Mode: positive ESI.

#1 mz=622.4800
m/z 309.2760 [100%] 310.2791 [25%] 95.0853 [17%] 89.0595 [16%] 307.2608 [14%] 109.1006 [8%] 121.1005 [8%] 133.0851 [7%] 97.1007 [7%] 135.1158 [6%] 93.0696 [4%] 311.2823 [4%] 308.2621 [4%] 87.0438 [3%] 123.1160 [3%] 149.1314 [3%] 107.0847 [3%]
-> By mass alone: 135.1158 C10H15+, 133.0851 C6H13O3+, 121.1005 C9H13+, 109.1006 C8H13+, 97.1007 C7H13+, 95.0853 C7H11+, 89.0595 C4H9O2+. Commonly read as 89.0595 (polyethylene glycol unit), though other structures fit. Tentative formulas, best first: C40H64NO4+ (score 0.25, explains 84%). Elutes at 1076 s.

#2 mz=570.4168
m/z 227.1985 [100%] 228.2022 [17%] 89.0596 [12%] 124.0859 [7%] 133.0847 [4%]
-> Tentatively CCCCCCCCCCCC(=O)OCCOCCOCCOCCOCCOCCOCCOCCO or a related isomer (C28H56O10, [M+NH4]+). Likely class: Fatty Acyls. Confidence 0.52. Elutes at 1074 s.
Assigned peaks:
- 89.0596 = C4H9O2+
- 227.1985 = C14H27O2+
Chance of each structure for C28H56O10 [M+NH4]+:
- CCCCCCCCCCCC(=O)OCCOCCOCCOCCOCCOCCOCCOCCO (0.45)
- something else (0.55)

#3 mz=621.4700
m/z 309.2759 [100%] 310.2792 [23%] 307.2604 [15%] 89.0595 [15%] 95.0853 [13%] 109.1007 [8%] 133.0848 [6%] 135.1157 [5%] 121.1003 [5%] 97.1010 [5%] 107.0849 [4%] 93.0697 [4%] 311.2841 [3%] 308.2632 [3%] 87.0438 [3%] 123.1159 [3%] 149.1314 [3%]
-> Tentative composition C33H66NO9+. What was isolated is the M+1 isotope of that ion. Confidence 0.67. Elutes at 1075 s.

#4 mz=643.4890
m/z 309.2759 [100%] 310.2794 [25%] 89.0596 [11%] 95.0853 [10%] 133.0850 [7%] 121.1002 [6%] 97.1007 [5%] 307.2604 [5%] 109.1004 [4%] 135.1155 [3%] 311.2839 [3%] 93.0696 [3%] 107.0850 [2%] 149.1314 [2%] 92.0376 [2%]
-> Tentative formulas, best first: C40H67O6+ (score 0.77, explains 82%). If right, neutral C40H66O6, [M+H]+. Assuming C40H67O6+: fragments: 309.2759 C20H37O2+, 307.2604 C20H35O2+, 121.1002 C9H13+, 109.1004 C8H13+, 97.1007 C7H13+, 95.0853 C7H11+. Elutes at 1079 s.

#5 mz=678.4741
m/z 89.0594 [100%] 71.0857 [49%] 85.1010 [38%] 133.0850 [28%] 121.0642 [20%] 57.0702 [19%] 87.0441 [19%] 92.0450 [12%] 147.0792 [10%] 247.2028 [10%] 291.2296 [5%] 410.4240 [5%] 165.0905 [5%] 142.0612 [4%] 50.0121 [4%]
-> Tentatively CC(C)CCCCCCc1ccc(OCCOCCOCCOCCOCCOCCOCCOCCOCCOCCO)cc1 or a related isomer (C35H64O11, [M+NH4]+). Likely class: Phenol ethers. Confidence 0.52. Elutes at 1073 s.
Assigned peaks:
- 57.0702 = C4H9+
- 71.0857 = C5H11+
- 85.1010 = C6H13+
- 87.0441 = C4H7O2+
- 89.0594 = C4H9O2+
- 121.0642 = C8H9O+
- 133.0850 = C6H13O3+
- 147.0792 = C10H11O+
- 165.0905 = C10H13O2+
- 291.2296 = C19H31O2+
Chance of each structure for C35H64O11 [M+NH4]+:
- CCCCCCCCCc1ccc(OCCOCCOCCOCCOCCOCCOCCOCCOCCOCCO)cc1 (0.29)
- CCCCCCC(C)(C)c1ccc(OCCOCCOCCOCCOCCOCCOCCOCCOCCOCCO)cc1 (0.14)
- CC(C)C(C)CC(C)(C)c1ccc(OCCOCCOCCOCCOCCOCCOCCOCCOCCOCCO)cc1 (0.06)
- CC(C)CCCCCCc1ccc(OCCOCCOCCOCCOCCOCCOCCOCCOCCOCCO)cc1 (0.03)
- something else (0.48)

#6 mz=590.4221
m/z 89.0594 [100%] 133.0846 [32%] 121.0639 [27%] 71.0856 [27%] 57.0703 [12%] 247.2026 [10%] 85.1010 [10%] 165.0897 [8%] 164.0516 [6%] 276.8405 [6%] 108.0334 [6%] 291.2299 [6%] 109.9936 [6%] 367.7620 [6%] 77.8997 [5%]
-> Tentatively CCCCCCCCCc1ccc(OCCOCCOCCOCCOCCOCCOCCOCCO)cc1 or a related isomer (C31H56O9, [M+NH4]+). Likely class: Phenol ethers. Confidence 0.52. Elutes at 1078 s.
Assigned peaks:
- 57.0703 = C4H9+
- 71.0856 = C5H11+
- 85.1010 = C6H13+
- 121.0639 = C8H9O+
- 165.0897 = C10H13O2+
- 291.2299 = C19H31O2+
Chance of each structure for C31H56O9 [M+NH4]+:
- CCCCCCCCCc1ccc(OCCOCCOCCOCCOCCOCCOCCOCCO)cc1 (0.36)
- CCCCCCC(C)(C)c1ccc(OCCOCCOCCOCCOCCOCCOCCOCCO)cc1 (0.07)
- CCC(C)CCC(CC)c1ccc(OCCOCCOCCOCCOCCOCCOCCOCCO)cc1 (0.03)
- something else (0.54)

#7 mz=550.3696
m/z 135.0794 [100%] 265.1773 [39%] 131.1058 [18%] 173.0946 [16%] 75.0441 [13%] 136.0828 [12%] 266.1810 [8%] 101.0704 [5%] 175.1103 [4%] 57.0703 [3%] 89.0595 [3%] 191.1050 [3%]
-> Tentatively CCCCOCCOCC(O)COc1ccc(C(C)(C)c2ccc(OCC(O)COCCCC)cc2)cc1 (C31H48O7, [M+NH4]+). Likely class: Benzene and substituted derivatives. Confidence 0.67. Elutes at 1075 s.
Assigned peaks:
- 75.0441 = C3H7O2+
- 131.1058 = C7H15O2+
- 135.0794 = C9H11O+
- 173.0946 = C12H13O+
- 175.1103 = C12H15O+
- 265.1773 = C16H25O3+
Chance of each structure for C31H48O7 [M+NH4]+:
- CCCCOCCOCC(O)COc1ccc(C(C)(C)c2ccc(OCC(O)COCCCC)cc2)cc1 (0.67)
- something else (0.33)

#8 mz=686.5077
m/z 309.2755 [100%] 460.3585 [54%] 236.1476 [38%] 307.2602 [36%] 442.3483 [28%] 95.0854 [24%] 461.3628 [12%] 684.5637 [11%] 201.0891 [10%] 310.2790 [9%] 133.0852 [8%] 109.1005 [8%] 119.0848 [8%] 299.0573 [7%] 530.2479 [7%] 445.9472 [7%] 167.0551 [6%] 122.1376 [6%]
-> Tentative composition C38H73NO7P+. This ion alone may not settle the call. Elutes at 1081 s.

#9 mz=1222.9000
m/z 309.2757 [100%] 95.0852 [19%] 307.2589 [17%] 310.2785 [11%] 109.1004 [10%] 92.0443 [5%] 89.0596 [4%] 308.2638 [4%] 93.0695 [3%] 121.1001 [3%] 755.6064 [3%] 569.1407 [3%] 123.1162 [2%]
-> Likely formula C33H62O9 ([2M+NH4]+, ion C66H128NO18+). This ion alone may not settle the call. Confidence 0.85. Elutes at 1079 s.
Assigned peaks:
- 95.0852 = C7H11+
- 109.1004 = C8H13+
- 309.2757 = C20H37O2+

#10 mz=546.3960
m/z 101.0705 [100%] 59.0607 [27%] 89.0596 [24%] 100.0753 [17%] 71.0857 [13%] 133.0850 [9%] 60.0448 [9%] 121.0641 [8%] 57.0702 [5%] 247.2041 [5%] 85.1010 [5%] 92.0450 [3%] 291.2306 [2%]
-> The ion is C29H56NO8+. Some main peaks are unassigned, so the spectrum may be mixed. Elutes at 1081 s.

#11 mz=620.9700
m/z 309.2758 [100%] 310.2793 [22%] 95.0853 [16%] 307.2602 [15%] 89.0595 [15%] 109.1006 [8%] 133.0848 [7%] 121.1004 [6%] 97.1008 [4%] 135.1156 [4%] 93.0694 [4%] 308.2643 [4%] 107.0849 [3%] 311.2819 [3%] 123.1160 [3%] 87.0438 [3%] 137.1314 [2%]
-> By mass alone: 121.1004 C9H13+, 109.1006 C8H13+, 95.0853 C7H11+, 89.0595 C4H9O2+. Elutes at 1073 s.

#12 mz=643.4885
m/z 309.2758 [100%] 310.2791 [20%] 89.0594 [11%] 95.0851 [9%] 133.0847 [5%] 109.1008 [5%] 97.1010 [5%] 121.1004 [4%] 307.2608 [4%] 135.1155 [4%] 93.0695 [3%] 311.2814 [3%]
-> Tentative formulas, best first: C40H67O6+ (score 0.80, explains 86%). If right, neutral C40H66O6, [M+H]+. Assuming C40H67O6+: main product ions: 309.2758 C20H37O2+, 121.1004 C9H13+, 109.1008 C8H13+, 97.1010 C7H13+, 95.0851 C7H11+. Elutes at 1073 s.

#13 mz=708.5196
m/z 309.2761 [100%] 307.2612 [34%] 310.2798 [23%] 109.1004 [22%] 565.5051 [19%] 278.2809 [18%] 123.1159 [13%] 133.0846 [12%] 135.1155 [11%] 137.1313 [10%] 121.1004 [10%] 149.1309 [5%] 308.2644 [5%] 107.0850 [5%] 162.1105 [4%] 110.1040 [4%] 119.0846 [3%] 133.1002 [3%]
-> Tentative composition C37H74NO11+. Confidence 0.66. Elutes at 1077 s.
Assigned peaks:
- 107.0850 = C8H11+
- 109.1004 = C8H13+
- 121.1004 = C9H13+
- 123.1159 = C9H15+
- 135.1155 = C10H15+
- 137.1313 = C10H17+
- 149.1309 = C11H17+
- 307.2612 = C20H35O2+
- 309.2761 = C20H37O2+
Chance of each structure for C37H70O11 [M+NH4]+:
- CCCCCCCCC=CCCCCCCCC(=O)OCCOCCOCCOCCOCCOCCOCCOCCC(=O)OCC (in silico) (0.14)
- something else (0.86)

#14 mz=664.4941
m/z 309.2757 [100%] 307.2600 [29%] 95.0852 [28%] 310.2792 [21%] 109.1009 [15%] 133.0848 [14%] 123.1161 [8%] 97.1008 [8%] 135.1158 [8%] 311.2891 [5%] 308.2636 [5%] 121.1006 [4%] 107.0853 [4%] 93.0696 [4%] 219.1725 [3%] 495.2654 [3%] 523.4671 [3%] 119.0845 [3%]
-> Likely formula C35H66O10 ([M+NH4]+, ion C35H70NO10+). Confidence 0.89. Elutes at 1080 s.
Assigned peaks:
- 95.0852 = C7H11+
- 97.1008 = C7H13+
- 109.1009 = C8H13+
- 121.1006 = C9H13+
- 123.1161 = C9H15+
- 135.1158 = C10H15+
- 307.2600 = C20H35O2+
- 309.2757 = C20H37O2+

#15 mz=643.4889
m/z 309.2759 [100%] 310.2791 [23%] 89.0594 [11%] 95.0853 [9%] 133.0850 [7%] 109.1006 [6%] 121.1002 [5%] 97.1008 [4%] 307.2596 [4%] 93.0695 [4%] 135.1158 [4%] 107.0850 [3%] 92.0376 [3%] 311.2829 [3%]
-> By mass alone: 133.0850 C6H13O3+, 109.1006 C8H13+, 95.0853 C7H11+, 89.0594 C4H9O2+. Elutes at 1079 s.

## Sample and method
Species: Theonella swinhoei
Mass spectrometer: Q Exactive
Strain: yellow chemotype
Dataset: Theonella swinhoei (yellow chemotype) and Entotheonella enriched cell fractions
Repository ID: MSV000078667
